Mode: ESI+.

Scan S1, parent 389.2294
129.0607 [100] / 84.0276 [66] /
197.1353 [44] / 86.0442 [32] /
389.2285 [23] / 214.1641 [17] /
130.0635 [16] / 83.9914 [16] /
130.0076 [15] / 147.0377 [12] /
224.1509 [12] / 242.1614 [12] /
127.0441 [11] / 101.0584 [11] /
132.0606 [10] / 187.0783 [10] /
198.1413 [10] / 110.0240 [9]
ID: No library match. No confident formula. Eluted at 0.3 min.

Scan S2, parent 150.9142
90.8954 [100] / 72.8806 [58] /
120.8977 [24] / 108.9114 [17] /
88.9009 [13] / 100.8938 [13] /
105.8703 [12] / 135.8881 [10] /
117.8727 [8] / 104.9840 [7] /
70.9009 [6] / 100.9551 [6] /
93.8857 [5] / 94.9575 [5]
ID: Likely inorganic or metal-containing ion. Estimated probability 0.65. Eluted at 9.9 min.

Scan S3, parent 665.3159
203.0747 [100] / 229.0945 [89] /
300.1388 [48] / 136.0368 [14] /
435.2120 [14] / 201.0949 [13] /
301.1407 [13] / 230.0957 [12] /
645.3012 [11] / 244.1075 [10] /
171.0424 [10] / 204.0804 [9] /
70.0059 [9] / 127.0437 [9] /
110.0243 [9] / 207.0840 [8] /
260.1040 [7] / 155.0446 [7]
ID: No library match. No confident formula. Eluted at 2.5 min.

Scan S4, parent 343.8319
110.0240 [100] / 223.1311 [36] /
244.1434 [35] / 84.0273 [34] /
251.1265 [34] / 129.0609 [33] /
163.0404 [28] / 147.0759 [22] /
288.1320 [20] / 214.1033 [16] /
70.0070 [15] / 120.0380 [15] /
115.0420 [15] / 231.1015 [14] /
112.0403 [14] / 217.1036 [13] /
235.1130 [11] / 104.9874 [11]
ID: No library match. No confident formula. Eluted at 3.4 min.

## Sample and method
Acquired on: impact HD
Run details: time: 48 h; run type: medium control; medium: diluted BHI; treatment: coffee extract; setting: anaerobic; extract: 50% methanol-water
Title: Human Gut Bacteria Pilot Biotransformation
